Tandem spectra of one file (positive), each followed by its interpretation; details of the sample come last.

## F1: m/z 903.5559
**TOP (above 50% of base peak)** 903.5626 [C55H75N4O7+ precursor],625.2654 [C35H37N4O7+]
**HIGH (15-50%)** 565.2434 [C33H33N4O5+],538.2568,537.2485 [C32H33N4O4+],503.2444
**MID (4-15%)** 886.5613,885.5541 [C55H73N4O6+],627.2728,626.2712,608.2585,607.2526 [C35H35N4O6+],606.2460 [C37H36NO7+],582.2785,581.2725 [C34H37N4O5+],566.2491,539.2614,521.2521
[M+H]+ of C55H74N4O7; a weak lead is C=Cc1c(C)c2cc3nc(c4c5nc(cc6[nH]c(cc1[nH]2)c(C)c6CC)C(C)=C5C(=O)OC4(O)C(=O)OC)C(CCC(=O)OCC=C(C)CCCC(C)CCCC(C)CCCC(C)C)C3C or something close to it. A better scan would help confirm this. It comes off at 13.0 min.
Candidates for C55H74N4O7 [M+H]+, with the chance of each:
  C=Cc1c(C)c2cc3nc(c4c5nc(cc6[nH]c(cc1[nH]2)c(C)c6CC)C(C)=C5C(=O)OC4(O)C(=O)OC)C(CCC(=O)OCC=C(C)CCCC(C)CCCC(C)CCCC(C)C)C3C 55%
  something else 45%

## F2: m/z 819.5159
**TOP (above 50% of base peak)** 819.5224 [C44H76NaO12+ precursor]
**HIGH (15-50%)** 817.5619,816.5571,759.5002 [C42H72NaO10+],323.1127,305.1012
**MID (4-15%)** 760.5012,757.5445,756.5381,699.4806,647.3801 [C34H56NaO10+],379.1760,324.1152,287.0910,283.1170,277.1063,259.0967,241.0858
Ion C44H76NaO12+, likely [M+Na]+ of C44H76O12; structure open. It comes off at 12.6 min.

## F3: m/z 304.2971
**TOP (above 50% of base peak)** 304.3015 [C21H38N+ precursor]
**HIGH (15-50%)** 212.2367 [C14H30N+]
**MID (4-15%)** 285.1521,213.2505,134.0309
Best ion formula, uncertain: C21H38N+. It comes off at 13.9 min.

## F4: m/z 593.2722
**TOP (above 50% of base peak)** 593.2769 [C35H37N4O5+ precursor],503.2458 [C32H31N4O2+]
**HIGH (15-50%)** 591.3854,549.2866 [C34H37N4O3+],504.2484
**MID (4-15%)** 591.4407,591.2602,590.4485,565.2793 [C34H37N4O4+],550.2904,521.2891 [C33H37N4O2+],505.2500,501.2287 [C32H29N4O2+],492.2179 [C32H30NO4+],488.2213,461.2336 [C30H29N4O+],421.2354,420.2311
Best ion formula, uncertain: C35H37N4O5+. It comes off at 11.8 min.
Candidates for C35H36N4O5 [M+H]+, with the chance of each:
  C=Cc1c(C)c2cc3nc(c4c5[nH]c(cc6nc(cc1[nH]2)C(C)=C6CC)c(C)c5C(=O)OC4=O)C(CCC(=O)OCC)C3C (in silico) 10%
  something else 90%

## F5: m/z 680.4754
**TOP (above 50% of base peak)** 663.4523 [C42H64O4P+],495.2652 [C30H40O4P+]
**HIGH (15-50%)** 664.4553,552.3300,551.3275 [C34H48O4P+],496.2681,439.2012 [C26H32O4P+]
**MID (4-15%)** 677.4413,665.4568,608.3905 [C37H55NO4P+],607.3865 [C38H56O4P+],554.3495,553.3250,497.2708,441.2086,440.2075,383.1421 [C22H24O4P+]
Best ion formula, uncertain: C42H67NO4P+. Class: Organic phosphoric acids and derivatives. It comes off at 14.1 min.

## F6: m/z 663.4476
**TOP (above 50% of base peak)** 663.4551 [C42H64O4P+ precursor],495.2683 [C30H40O4P+]
**HIGH (15-50%)** 608.3933,607.3911 [C38H56O4P+],551.3254 [C34H48O4P+],497.2691,496.2701,440.2133,439.2005 [C26H32O4P+],383.1427 [C22H24O4P+]
**MID (4-15%)** 661.4511,609.3969,552.3328,385.1570 [C22H26O4P+],384.1360,327.0750 [C18H16O4P+],307.1147 [C23H15O+],133.0905
Likely Tris(2,4-di-tert-butylphenyl)phosphate, CC(C)(C)c1ccc(OP(=O)(Oc2ccc(C(C)(C)C)cc2C(C)(C)C)Oc2ccc(C(C)(C)C)cc2C(C)(C)C)c(C(C)(C)C)c1 (C42H63O4P, [M+H]+). Class: Organic phosphoric acids and derivatives. It comes off at 14.0 min.
Candidates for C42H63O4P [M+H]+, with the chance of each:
  Tris(2,4-di-tert-butylphenyl)phosphate, CC(C)(C)c1ccc(OP(=O)(Oc2ccc(C(C)(C)C)cc2C(C)(C)C)Oc2ccc(C(C)(C)C)cc2C(C)(C)C)c(C(C)(C)C)c1 82%
  something else 18%

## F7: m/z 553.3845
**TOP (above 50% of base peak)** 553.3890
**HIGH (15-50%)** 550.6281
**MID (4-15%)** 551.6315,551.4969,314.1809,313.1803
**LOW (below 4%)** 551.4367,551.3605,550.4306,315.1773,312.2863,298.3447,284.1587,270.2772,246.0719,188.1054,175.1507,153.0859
Best ion formula, uncertain: C30H58NaO5S+. A better scan would help confirm this. It comes off at 12.7 min.

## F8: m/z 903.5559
**TOP (above 50% of base peak)** 903.5607 [C55H75N4O7+ precursor]
**HIGH (15-50%)** 885.5532 [C55H73N4O6+],626.2686,625.2629 [C35H37N4O7+],566.2516 [C35H36NO6+],565.2422 [C33H33N4O5+],539.2600,538.2577,537.2538,504.2457 [C29H34N3O5+]
**MID (4-15%)** 901.6451,901.5497,900.5361,886.5370 [C55H72N3O7+],624.2512,609.2587 [C36H37N2O7+],581.2802 [C34H37N4O5+],503.2427
[M+H]+ of C55H74N4O7; a weak lead is C=Cc1c(C)c2cc3nc(c4c5nc(cc6[nH]c(cc1[nH]2)c(C)c6CC)C(C)=C5C(=O)OC4(O)C(=O)OC)C(CCC(=O)OCC=C(C)CCCC(C)CCCC(C)CCCC(C)C)C3C or something close to it. A better scan would help confirm this. It comes off at 12.9 min.
Candidates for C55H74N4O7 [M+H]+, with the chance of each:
  C=Cc1c(C)c2cc3nc(c4c5nc(cc6[nH]c(cc1[nH]2)c(C)c6CC)C(C)=C5C(=O)OC4(O)C(=O)OC)C(CCC(=O)OCC=C(C)CCCC(C)CCCC(C)CCCC(C)C)C3C 54%
  something else 46%

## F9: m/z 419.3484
**TOP (above 50% of base peak)** 419.3512 [C27H47O3+ precursor],153.0551 [C8H9O3+]
**HIGH (15-50%)** 125.0607 [C7H9O2+]
**MID (4-15%)** 239.1441,172.1447,154.0601,136.1224
**LOW (below 4%)** 149.0265
Ion C27H47O3+, likely [M+H]+ of C27H46O3; structure open. It comes off at 12.5 min.
Candidates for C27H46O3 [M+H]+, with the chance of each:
  CCCCCCCCCCCCCCCCCCCCC1=CC(=O)C=C(OC)C1=O (in silico) 8%
  COc1c(O)cc(O)cc1CCC(C)CCCC(C)CCCC(C)CCC=C(C)C 4%
  something else 88%

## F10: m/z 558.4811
**TOP (above 50% of base peak)** 558.4856 [C34H65NNaO3+ precursor]
**MID (4-15%)** 556.5697,555.3779,214.1558 [C13H21NNa+],146.1192 [C7H16NO2+]
Tentatively the lipid Cer 34:2;O2 (C34H65NO3, [M+Na]+). Another ion of the same compound would help confirm this. It comes off at 13.4 min.

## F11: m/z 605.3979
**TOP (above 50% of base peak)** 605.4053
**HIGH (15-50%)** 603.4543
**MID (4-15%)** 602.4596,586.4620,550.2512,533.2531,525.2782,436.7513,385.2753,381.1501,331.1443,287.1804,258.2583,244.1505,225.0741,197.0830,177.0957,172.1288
Best ion formula, uncertain: C33H58NaO8+. A better scan would help confirm this. It comes off at 12.0 min.

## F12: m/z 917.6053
**TOP (above 50% of base peak)** 749.4263 [C44H61O10+],527.3004 [C31H43O7+],471.2368,415.1756 [C23H27O7+]
**HIGH (15-50%)** 805.4878 [C48H69O10+],750.4289,731.4162 [C44H59O9+],694.3680,693.3622 [C40H53O10+],675.3514 [C40H51O9+],563.2281 [C32H35O9+],528.3047,472.2401,416.1787
**MID (4-15%)** 751.4285,732.4161,619.2876 [C36H43O9+],163.1112 [C11H15O+]
Best ion formula, uncertain: C56H85O10+. Another ion of the same compound would help confirm this. It comes off at 11.9 min.

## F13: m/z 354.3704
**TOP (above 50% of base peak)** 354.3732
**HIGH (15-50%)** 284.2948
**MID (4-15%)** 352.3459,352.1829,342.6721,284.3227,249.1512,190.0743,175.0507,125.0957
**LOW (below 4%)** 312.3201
Best ion formula, uncertain: C23H48NO+. A better scan would help confirm this. It comes off at 12.0 min.

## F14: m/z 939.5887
**TOP (above 50% of base peak)** 939.5958 [C56H84NaO10+ precursor]
**LOW (below 4%)** 937.6566,937.5826,936.6473,935.6367,661.4095,639.4267,584.3689,563.2259,528.3033,527.3051 [C31H43O7+],472.2428,471.2348,417.1773,416.1772,415.1791 [C23H27O7+],410.2616,219.1736
Ion C56H84NaO10+, likely [M+Na]+ of C56H84O10; structure open. A better scan would help confirm this. It comes off at 11.9 min.
Candidates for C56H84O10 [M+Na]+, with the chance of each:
  CC(C)(C)c1cc(CCC(=O)OCC(CO)(COC(=O)CCc2cc(C(C)(C)C)c(O)c(C(C)(C)C)c2)COC(=O)CCc2cc(C(C)(C)C)c(O)c(C(C)(C)C)c2)cc(C(C)(C)C)c1O 31%
  COCC(COC(=O)CCc1cc(C(C)C)c(O)c(C(C)(C)C)c1)(COC(=O)CCc1cc(C(C)(C)C)c(O)c(C(C)(C)C)c1)COC(=O)CCc1cc(C(C)(C)C)c(O)c(C(C)(C)C)c1 5%
  something else 64%

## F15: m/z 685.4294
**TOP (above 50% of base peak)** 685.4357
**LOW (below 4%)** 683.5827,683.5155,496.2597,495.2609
Best ion formula, uncertain: C42H63NaO4P+. Another ion of the same compound would help confirm this. It comes off at 14.0 min.

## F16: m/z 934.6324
**TOP (above 50% of base peak)** 934.6428 [C56H88NO10+ precursor],527.2974 [C31H43O7+],471.2376,415.1749 [C23H27O7+]
**HIGH (15-50%)** 749.4222 [C44H61O10+],731.4155,675.3577,619.2875,583.3638 [C35H51O7+],563.2256,528.3030,472.2433,416.1792,219.1730 [C15H23O+]
**MID (4-15%)** 805.4836 [C48H69O10+],639.4281 [C39H59O7+],582.2346 [C31H36NO10+],259.1754
Ion C56H88NO10+, likely [M+NH4]+ of C56H84O10; structure open. Another ion of the same compound would help confirm this. It comes off at 11.9 min.

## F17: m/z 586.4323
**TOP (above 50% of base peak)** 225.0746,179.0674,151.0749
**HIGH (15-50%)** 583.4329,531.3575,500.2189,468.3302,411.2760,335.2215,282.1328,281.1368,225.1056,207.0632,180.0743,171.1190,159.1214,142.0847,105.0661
Best ion formula, uncertain: C32H60NO8+. Another ion of the same compound would help confirm this. It comes off at 12.0 min.

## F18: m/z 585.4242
**TOP (above 50% of base peak)** 585.4234 [C35H57N2O5+ precursor],583.4201,567.4154 [C35H55N2O4+],495.3353,177.0858 [C6H13N2O4+],157.1010 [C12H13+],149.0979 [C10H13O+],135.1190,121.0993
**HIGH (15-50%)** 568.4085,315.1771 [C23H23O+],193.1159,183.1171 [C14H15+],181.1013 [C14H13+],171.1124 [C8H15N2O2+],169.1008 [C13H13+],167.1074 [C10H15O2+],133.1033
Best ion formula, uncertain: C35H57N2O5+. It comes off at 11.8 min.

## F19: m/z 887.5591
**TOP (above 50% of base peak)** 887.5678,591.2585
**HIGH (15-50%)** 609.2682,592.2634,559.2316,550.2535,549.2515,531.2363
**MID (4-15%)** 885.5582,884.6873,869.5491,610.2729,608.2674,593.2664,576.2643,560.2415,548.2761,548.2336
Best ion formula, uncertain: C55H73N4O6+. What was isolated is the M+2 isotope of that ion. It comes off at 13.3 min.

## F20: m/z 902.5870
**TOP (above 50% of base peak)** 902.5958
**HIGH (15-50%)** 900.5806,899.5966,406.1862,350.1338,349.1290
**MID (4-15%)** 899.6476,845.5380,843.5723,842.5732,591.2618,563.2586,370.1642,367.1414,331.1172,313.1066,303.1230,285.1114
Best ion formula, uncertain: C56H77N4O6+. What was isolated is the M+1 isotope of that ion. It comes off at 12.5 min.

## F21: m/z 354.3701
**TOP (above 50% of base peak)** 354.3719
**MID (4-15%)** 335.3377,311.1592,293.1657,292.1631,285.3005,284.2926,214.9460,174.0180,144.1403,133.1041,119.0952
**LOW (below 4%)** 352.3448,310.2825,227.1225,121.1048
[M+H]+ of C23H47NO; a weak lead is amylamine-C18:0, CCCCCCCCCCCCCCCCCC(=O)NCCCCC or something close to it. It comes off at 11.9 min.

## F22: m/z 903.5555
**TOP (above 50% of base peak)** 903.5621 [C55H75N4O7+ precursor]
**HIGH (15-50%)** 626.2647,625.2631 [C35H37N4O7+],565.2447 [C33H33N4O5+],538.2554
**MID (4-15%)** 886.5555,885.5511 [C55H73N4O6+],627.2705,624.2567,608.2559,607.2534 [C35H35N4O6+],606.2488 [C37H36NO7+],581.2736 [C34H37N4O5+],566.2502,539.2587,537.2489 [C32H33N4O4+],521.2533,503.2435
[M+H]+ of C55H74N4O7; a weak lead is C=Cc1c(C)c2cc3nc(c4c5nc(cc6[nH]c(cc1[nH]2)c(C)c6CC)C(C)=C5C(=O)OC4(O)C(=O)OC)C(CCC(=O)OCC=C(C)CCCC(C)CCCC(C)CCCC(C)C)C3C or something close to it. A better scan would help confirm this. It comes off at 13.0 min.
Candidates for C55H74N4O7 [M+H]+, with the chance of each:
  C=Cc1c(C)c2cc3nc(c4c5nc(cc6[nH]c(cc1[nH]2)c(C)c6CC)C(C)=C5C(=O)OC4(O)C(=O)OC)C(CCC(=O)OCC=C(C)CCCC(C)CCCC(C)CCCC(C)C)C3C 54%
  something else 46%

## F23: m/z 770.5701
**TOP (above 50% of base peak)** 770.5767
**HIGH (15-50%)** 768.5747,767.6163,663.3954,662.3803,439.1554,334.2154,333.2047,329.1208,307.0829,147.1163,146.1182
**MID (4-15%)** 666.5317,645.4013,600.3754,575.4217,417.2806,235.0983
Best ion formula, uncertain: C43H81NO8P+. It comes off at 12.9 min.

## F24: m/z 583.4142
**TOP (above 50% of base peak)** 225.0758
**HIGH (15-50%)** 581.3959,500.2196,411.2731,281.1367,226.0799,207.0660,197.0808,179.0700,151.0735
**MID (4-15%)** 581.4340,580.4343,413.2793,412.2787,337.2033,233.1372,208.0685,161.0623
Best ion formula, uncertain: C40H55O3+. This spectrum alone may not be enough to confirm it. Much of the strong signal is not assigned to this ion. It comes off at 12.0 min.

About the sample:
Sample origin: Cyanobacteria
Acquired on: maXis
Preparation in this study: Crude extracts of field-collected cyanobacteria analysed by LC-MS/MS on a Bruker maXis instrument.
Material: field-collected marine cyanobacteria crude extract
Method: maXis LC-MS/MS
Study: Marine Cyanobacteria of Panamanian and Red Sea Origin
